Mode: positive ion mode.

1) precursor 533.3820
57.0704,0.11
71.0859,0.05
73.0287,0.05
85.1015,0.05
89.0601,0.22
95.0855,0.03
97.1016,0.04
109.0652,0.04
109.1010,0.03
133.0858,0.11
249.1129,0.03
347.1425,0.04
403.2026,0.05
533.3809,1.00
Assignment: Likely formula C30H54O6 ([M+Na]+, ion C30H54NaO6+). This scan alone may not settle the call. (p = 0.87). Retention 5.5 min.
Annotated peaks: 533.3809 C30H54NaO6+ (precursor); 249.1129 C14H17O4+; 109.1010 C8H13+; 109.0652 C7H9O+; 97.1016 C7H13+; 95.0855 C7H11+; 85.1015 C6H13+; 73.0287 C3H5O2+; 71.0859 C5H11+; 57.0704 C4H9+

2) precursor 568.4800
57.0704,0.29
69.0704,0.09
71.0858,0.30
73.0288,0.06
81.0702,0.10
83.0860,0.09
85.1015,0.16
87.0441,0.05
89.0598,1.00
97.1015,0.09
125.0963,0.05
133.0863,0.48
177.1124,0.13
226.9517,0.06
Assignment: [M+NH4]+ of C30H62O8; a weak lead is CCCCCCCCCCCCCCCCOCCOCCOCCOCCOCCOCCOCCO or something close to it. (p = 0.64). Retention 5.4 min.
Annotated peaks: 97.1015 C7H13+; 87.0441 C4H7O2+; 85.1015 C6H13+; 83.0860 C6H11+; 81.0702 C6H9+; 73.0288 C3H5O2+; 71.0858 C5H11+; 69.0704 C5H9+; 57.0704 C4H9+
Candidates for C30H62O8 [M+NH4]+, with the chance of each: CCCCCCCCCCCCCCCCOCCOCCOCCOCCOCCOCCOCCO: 0.64; not listed: 0.36

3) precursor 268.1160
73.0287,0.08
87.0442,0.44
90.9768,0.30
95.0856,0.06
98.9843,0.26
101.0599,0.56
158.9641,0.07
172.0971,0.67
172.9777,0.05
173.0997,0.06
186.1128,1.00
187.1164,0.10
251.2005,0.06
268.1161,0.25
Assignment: Likely formula C11H19NO5 ([M+Na]+, ion C11H19NNaO5+). This ion alone may not settle the call. (p = 0.76). Retention 5.4 min.
Annotated peaks: 268.1161 C11H19NNaO5+ (precursor); 186.1128 C9H16NO3+ loss of C2H3NaO2; 172.0971 C8H14NO3+ loss of C3H5NaO2; 101.0599 C5H9O2+; 95.0856 C7H11+; 87.0442 C4H7O2+; 73.0287 C3H5O2+

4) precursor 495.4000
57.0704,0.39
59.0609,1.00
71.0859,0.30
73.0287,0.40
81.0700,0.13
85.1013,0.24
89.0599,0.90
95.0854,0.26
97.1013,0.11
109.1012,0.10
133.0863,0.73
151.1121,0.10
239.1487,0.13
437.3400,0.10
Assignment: Fragments with one fitting formula: 109.1012 C8H13+, 97.1013 C7H13+, 95.0854 C7H11+, 89.0599 C4H9O2+, 85.1013 C6H13+, 81.0700 C6H9+, 73.0287 C3H5O2+, 71.0859 C5H11+, 59.0609 C2H7N2+, 57.0704 C4H9+. Commonly read as 89.0599 (polyethylene glycol unit), though other structures fit. Formula: undetermined. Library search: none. Retention 5.5 min.

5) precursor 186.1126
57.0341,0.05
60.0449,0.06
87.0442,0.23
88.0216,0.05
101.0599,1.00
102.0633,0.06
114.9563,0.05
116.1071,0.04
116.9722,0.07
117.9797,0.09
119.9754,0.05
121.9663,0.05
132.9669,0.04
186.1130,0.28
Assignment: Best ion formula, uncertain: C9H16NO3+. (p = 0.63). Retention 5.6 min.
Annotated peaks: 186.1130 C9H16NO3+ (precursor); 101.0599 C5H9O2+ loss of C4H7NO; 87.0442 C4H7O2+ loss of C5H9NO; 60.0449 C2H6NO+; 57.0341 C3H5O+

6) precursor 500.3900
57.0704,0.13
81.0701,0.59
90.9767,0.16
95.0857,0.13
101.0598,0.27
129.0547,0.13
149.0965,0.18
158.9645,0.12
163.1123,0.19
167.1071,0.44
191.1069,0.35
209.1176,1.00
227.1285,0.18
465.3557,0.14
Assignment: Fragments with one fitting formula: 163.1123 C11H15O+, 95.0857 C7H11+, 81.0701 C6H9+, 57.0704 C4H9+. Formula: undetermined. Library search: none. Retention 5.4 min.

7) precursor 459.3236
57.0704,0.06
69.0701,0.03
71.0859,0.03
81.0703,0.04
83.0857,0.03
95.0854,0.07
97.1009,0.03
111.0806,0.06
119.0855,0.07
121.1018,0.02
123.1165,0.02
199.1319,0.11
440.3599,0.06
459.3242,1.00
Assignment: Fragments with one fitting formula: 123.1165 C9H15+, 119.0855 C9H11+, 97.1009 C7H13+, 95.0854 C7H11+, 83.0857 C6H11+, 81.0703 C6H9+, 71.0859 C5H11+, 69.0701 C5H9+, 57.0704 C4H9+. Candidate ion formulas, none certain: C25H48O5P+ (86% of fragment height); C27H43N2O4+ (86% of fragment height). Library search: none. Retention 5.5 min.

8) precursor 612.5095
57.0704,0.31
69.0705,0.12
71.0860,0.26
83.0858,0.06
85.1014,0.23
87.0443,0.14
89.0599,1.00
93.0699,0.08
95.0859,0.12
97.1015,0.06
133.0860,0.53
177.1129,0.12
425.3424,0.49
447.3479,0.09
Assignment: Likely formula C32H66O9 ([M+NH4]+, ion C32H70NO9+). (p = 0.83). Retention 5.4 min.
Annotated peaks: 97.1015 C7H13+; 95.0859 C7H11+; 93.0699 C7H9+; 87.0443 C4H7O2+; 85.1014 C6H13+; 83.0858 C6H11+; 71.0860 C5H11+; 69.0705 C5H9+; 57.0704 C4H9+
Candidates for C32H66O9 [M+NH4]+, with the chance of each: CCCCCCCCCCCCCCCCOCCOCCOCCOCCOCCOCCOCCOCCO: 0.47; not listed: 0.53

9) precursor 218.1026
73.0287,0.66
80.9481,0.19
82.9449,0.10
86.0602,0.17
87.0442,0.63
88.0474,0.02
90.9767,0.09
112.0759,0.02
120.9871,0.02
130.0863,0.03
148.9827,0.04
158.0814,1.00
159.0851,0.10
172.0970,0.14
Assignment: Likely formula C9H15NO5 ([M+H]+, ion C9H16NO5+). (p = 0.82). Retention 5.6 min.
Annotated peaks: 172.0970 C8H14NO3+ loss of CH2O2; 158.0814 C7H12NO3+ loss of C2H4O2; 87.0442 C4H7O2+; 86.0602 C4H8NO+; 73.0287 C3H5O2+
Candidates for C9H15NO5 [M+H]+, with the chance of each: 2-[2-acetyloxyethyl(formyl)amino]ethyl acetate, CC(=O)OCCN(C=O)CCOC(C)=O: 0.11; not listed: 0.89

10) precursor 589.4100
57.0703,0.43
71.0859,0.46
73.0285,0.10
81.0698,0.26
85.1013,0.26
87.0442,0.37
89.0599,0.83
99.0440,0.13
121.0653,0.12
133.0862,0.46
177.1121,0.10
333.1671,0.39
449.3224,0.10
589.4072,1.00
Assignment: Best ion formula, uncertain: C33H58NaO7+. This scan alone may not settle the call. (p = 0.74). Retention 5.5 min.
Annotated peaks: 589.4072 C33H58NaO7+ (precursor); 449.3224 C25H46NaO5+; 333.1671 C17H26NaO5+; 121.0653 C8H9O+; 99.0440 C5H7O2+; 87.0442 C4H7O2+; 85.1013 C6H13+; 81.0698 C6H9+; 73.0285 C3H5O2+; 71.0859 C5H11+; 57.0703 C4H9+

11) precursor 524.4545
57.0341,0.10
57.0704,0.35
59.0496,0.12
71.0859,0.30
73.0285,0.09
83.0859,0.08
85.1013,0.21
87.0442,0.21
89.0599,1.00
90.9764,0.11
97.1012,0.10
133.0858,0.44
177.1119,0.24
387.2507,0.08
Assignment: [M+NH4]+ of C28H58O7; a weak lead is CCCCCCCCCCCCCCCCOCCOCCOCCOCCOCCOCCO or something close to it. (p = 0.63). Retention 5.4 min.
Annotated peaks: 97.1012 C7H13+; 87.0442 C4H7O2+; 85.1013 C6H13+; 83.0859 C6H11+; 73.0285 C3H5O2+; 71.0859 C5H11+; 59.0496 C3H7O+; 57.0704 C4H9+; 57.0341 C3H5O+
Candidates for C28H58O7 [M+NH4]+, with the chance of each: CCCCCCCCCCCCCCCCOCCOCCOCCOCCOCCOCCO: 0.63; not listed: 0.37

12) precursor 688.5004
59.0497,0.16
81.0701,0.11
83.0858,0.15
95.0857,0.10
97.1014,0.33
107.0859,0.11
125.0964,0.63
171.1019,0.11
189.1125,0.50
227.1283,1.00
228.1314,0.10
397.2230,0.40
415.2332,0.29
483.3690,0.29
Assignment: Best ion formula, uncertain: C37H70NO10+. Retention 5.5 min.
Annotated peaks: 483.3690 C28H51O6+; 415.2332 C21H35O8+; 227.1283 C12H19O4+; 189.1125 C9H17O4+; 171.1019 C9H15O3+; 107.0859 C8H11+; 97.1014 C7H13+; 95.0857 C7H11+; 83.0858 C6H11+; 81.0701 C6H9+; 59.0497 C3H7O+

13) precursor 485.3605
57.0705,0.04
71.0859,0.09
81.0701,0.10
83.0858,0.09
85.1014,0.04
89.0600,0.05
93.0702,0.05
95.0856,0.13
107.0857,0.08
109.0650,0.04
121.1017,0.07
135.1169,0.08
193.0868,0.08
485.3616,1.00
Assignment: Best ion formula, uncertain: C29H50NaO4+. (p = 0.56). Retention 5.4 min.
Annotated peaks: 485.3616 C29H50NaO4+ (precursor); 193.0868 C11H13O3+; 135.1169 C10H15+; 109.0650 C7H9O+; 107.0857 C8H11+; 95.0856 C7H11+; 93.0702 C7H9+; 85.1014 C6H13+; 83.0858 C6H11+; 81.0701 C6H9+; 71.0859 C5H11+; 57.0705 C4H9+

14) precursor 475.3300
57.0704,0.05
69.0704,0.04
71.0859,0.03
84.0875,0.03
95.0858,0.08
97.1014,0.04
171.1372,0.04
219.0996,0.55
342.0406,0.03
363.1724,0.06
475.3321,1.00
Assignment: Fragments with one fitting formula: 97.1014 C7H13+, 95.0858 C7H11+, 71.0859 C5H11+, 69.0704 C5H9+, 57.0704 C4H9+. Formula: undetermined. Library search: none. Retention 5.5 min.

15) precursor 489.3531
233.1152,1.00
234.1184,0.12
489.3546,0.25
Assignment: Likely formula C28H50O5 ([M+Na]+, ion C28H50NaO5+). (p = 0.87). Retention 5.6 min.
Annotated peaks: 489.3546 C28H50NaO5+ (precursor); 233.1152 C12H18NaO3+

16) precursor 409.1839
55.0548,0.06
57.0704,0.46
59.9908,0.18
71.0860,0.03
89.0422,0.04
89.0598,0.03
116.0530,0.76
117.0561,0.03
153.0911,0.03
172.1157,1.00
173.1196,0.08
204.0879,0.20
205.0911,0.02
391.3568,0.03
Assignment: Fragments with one fitting formula: 57.0704 C4H9+, 55.0548 C4H7+. Formula: undetermined. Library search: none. Retention 5.4 min.

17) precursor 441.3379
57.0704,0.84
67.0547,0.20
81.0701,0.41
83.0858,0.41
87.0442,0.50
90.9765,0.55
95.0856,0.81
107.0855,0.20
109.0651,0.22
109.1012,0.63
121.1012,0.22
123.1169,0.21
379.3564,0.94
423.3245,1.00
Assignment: Likely formula C29H44O3 ([M+H]+, ion C29H45O3+). This scan alone may not settle the call. (p = 0.72). Retention 5.5 min.
Annotated peaks: 423.3245 C29H43O2+ loss of H2O; 123.1169 C9H15+; 109.1012 C8H13+; 109.0651 C7H9O+; 107.0855 C8H11+; 95.0856 C7H11+; 87.0442 C4H7O2+; 83.0858 C6H11+; 81.0701 C6H9+; 67.0547 C5H7+; 57.0704 C4H9+

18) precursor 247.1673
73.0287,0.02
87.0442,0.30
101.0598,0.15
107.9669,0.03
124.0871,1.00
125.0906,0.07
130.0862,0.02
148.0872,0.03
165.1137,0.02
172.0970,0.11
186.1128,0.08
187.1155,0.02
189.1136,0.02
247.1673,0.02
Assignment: Best ion formula, uncertain: C12H19N6+. This ion alone may not settle the call. (p = 0.64). Retention 5.4 min.
Annotated peaks: 247.1673 C12H19N6+ (precursor); 124.0871 C6H10N3+

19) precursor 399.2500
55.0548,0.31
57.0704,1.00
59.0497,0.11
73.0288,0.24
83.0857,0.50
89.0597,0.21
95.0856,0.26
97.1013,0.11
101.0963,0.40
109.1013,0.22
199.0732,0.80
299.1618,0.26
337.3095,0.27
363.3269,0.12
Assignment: Likely Tri(butoxyethyl)phosphate, CCCCOCCOP(=O)(OCCOCCCC)OCCOCCCC (C18H39O7P, [M+H]+). (p = 0.85). Retention 5.5 min.
Annotated peaks: 299.1618 C12H28O6P+ (*OP(=O)(OCCOCCCC)OCCOCCCC); 199.0732 C6H16O5P+; 109.1013 C8H13+; 101.0963 C6H13O+ (*CCOCCCC); 97.1013 C7H13+; 95.0856 C7H11+; 89.0597 C4H9O2+; 83.0857 C6H11+; 73.0288 C3H5O2+; 59.0497 C3H7O+; 57.0704 C4H9+ (*CCCC); 55.0548 C4H7+
Candidates for C18H39O7P [M+H]+, with the chance of each: Tri(butoxyethyl)phosphate, CCCCOCCOP(=O)(OCCOCCCC)OCCOCCCC: 0.85; not listed: 0.15

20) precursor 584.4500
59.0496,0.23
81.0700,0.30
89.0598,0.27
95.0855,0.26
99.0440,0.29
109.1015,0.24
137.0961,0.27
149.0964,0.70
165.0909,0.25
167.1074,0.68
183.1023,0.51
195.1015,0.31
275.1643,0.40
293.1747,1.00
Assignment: Best ion formula, uncertain: C33H62NO7+. (p = 0.58). Retention 5.6 min.
Annotated peaks: 293.1747 C17H25O4+; 275.1643 C17H23O3+; 195.1015 C11H15O3+; 183.1023 C10H15O3+; 167.1074 C10H15O2+; 165.0909 C10H13O2+; 149.0964 C10H13O+; 137.0961 C9H13O+; 109.1015 C8H13+; 99.0440 C5H7O2+; 95.0855 C7H11+; 81.0700 C6H9+; 59.0496 C3H7O+

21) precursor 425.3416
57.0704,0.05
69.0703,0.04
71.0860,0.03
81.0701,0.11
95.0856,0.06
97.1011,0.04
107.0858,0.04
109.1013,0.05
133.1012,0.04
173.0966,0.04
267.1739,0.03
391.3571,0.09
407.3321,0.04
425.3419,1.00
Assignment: Best ion formula, uncertain: C29H45O2+. (p = 0.56). Retention 5.5 min.
Annotated peaks: 425.3419 C29H45O2+ (precursor); 407.3321 C29H43O+ loss of H2O; 267.1739 C19H23O+; 173.0966 C12H13O+; 133.1012 C10H13+; 109.1013 C8H13+; 107.0858 C8H11+; 97.1011 C7H13+; 95.0856 C7H11+; 81.0701 C6H9+; 71.0860 C5H11+; 69.0703 C5H9+; 57.0704 C4H9+

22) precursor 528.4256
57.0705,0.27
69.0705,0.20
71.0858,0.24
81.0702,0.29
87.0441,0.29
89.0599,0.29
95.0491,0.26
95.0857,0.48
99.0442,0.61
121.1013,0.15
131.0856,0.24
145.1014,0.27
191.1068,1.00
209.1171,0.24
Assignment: Best ion formula, uncertain: C30H58NO6+. (p = 0.59). Retention 5.5 min.
Annotated peaks: 209.1171 C12H17O3+; 191.1068 C12H15O2+; 145.1014 C11H13+; 131.0856 C10H11+; 99.0442 C5H7O2+; 95.0857 C7H11+; 95.0491 C6H7O+; 87.0441 C4H7O2+; 81.0702 C6H9+; 71.0858 C5H11+; 69.0705 C5H9+; 57.0705 C4H9+

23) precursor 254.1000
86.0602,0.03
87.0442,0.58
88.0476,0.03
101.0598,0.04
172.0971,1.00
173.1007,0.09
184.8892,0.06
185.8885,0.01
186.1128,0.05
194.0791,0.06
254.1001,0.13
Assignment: Tentatively 2-[acetyl(2-acetyloxyethyl)amino]ethyl acetate, CC(=O)OCCN(CCOC(C)=O)C(C)=O (C10H17NO5, [M+Na]+). (p = 0.65). Retention 5.4 min.
Annotated peaks: 254.1001 C10H17NNaO5+ (precursor); 194.0791 C8H13NNaO3+ loss of C2H4O2; 186.1128 C9H16NO3+ loss of CHNaO2; 172.0971 C8H14NO3+ loss of C2H3NaO2; 101.0598 C5H9O2+; 87.0442 C4H7O2+
Candidates for C10H17NO5 [M+Na]+, with the chance of each: 2-[acetyl(2-acetyloxyethyl)amino]ethyl acetate, CC(=O)OCCN(CCOC(C)=O)C(C)=O: 0.65; not listed: 0.35

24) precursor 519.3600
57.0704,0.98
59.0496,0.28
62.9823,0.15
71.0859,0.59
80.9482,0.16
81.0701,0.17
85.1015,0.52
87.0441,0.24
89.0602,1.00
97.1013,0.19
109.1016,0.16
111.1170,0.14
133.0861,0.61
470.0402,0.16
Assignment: Fragments with one fitting formula: 111.1170 C8H15+, 109.1016 C8H13+, 97.1013 C7H13+, 89.0602 C4H9O2+, 87.0441 C4H7O2+, 85.1015 C6H13+, 81.0701 C6H9+, 71.0859 C5H11+, 59.0496 C3H7O+, 57.0704 C4H9+. Commonly read as 89.0602 (polyethylene glycol unit), though other structures fit. Formula: undetermined. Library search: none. Retention 5.4 min.

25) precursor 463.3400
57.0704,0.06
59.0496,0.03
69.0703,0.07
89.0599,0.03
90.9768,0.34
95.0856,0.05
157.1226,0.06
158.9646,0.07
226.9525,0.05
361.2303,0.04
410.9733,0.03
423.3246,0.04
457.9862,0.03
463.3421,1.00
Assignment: Fragments with one fitting formula: 95.0856 C7H11+, 89.0599 C4H9O2+, 69.0703 C5H9+, 59.0496 C3H7O+, 57.0704 C4H9+. Formula: undetermined. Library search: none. Retention 5.4 min.

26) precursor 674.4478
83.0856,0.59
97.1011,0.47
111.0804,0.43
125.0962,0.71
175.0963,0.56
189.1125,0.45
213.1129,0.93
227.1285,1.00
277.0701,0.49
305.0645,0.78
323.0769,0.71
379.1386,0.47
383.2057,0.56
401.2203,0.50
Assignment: Fragments with one fitting formula: 97.1011 C7H13+, 83.0856 C6H11+. Formula: undetermined. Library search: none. Retention 5.4 min.

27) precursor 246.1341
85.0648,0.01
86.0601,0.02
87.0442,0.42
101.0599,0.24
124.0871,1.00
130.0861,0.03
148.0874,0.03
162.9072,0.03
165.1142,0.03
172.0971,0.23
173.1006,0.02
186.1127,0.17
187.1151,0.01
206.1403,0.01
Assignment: Likely formula C11H19NO5 ([M+H]+, ion C11H20NO5+). (p = 0.90). Retention 5.5 min.
Annotated peaks: 186.1127 C9H16NO3+ loss of C2H4O2; 172.0971 C8H14NO3+ loss of C3H6O2; 101.0599 C5H9O2+; 87.0442 C4H7O2+
Candidates for C11H19NO5 [M+H]+, with the chance of each: CCC(=O)OCCN(CCOC(C)=O)C(C)=O (in silico): 0.14; CCC(=O)N(CCOC(C)=O)CCOC(C)=O (in silico): 0.05; not listed: 0.81

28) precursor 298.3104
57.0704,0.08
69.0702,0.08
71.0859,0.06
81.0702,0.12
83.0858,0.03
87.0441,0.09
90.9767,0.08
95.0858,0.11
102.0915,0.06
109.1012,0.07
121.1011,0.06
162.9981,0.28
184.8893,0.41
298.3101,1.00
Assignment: Best ion formula, uncertain: C19H40NO+. Retention 5.4 min.

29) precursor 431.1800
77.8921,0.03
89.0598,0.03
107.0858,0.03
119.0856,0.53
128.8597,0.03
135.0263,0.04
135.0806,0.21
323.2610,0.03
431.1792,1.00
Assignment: Fragments with one fitting formula: 119.0856 C9H11+, 107.0858 C8H11+, 89.0598 C4H9O2+. Formula: undetermined. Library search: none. Retention 5.7 min.

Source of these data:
Organism or sample type: Homo sapiens
Acquired on: Q Exactive
Material: arm skin swab
Method: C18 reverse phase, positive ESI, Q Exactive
Time: day 6
Extract: ethanol-water (9:1)
Keywords: SEED, untargeted metabolomics, fecal
MassIVE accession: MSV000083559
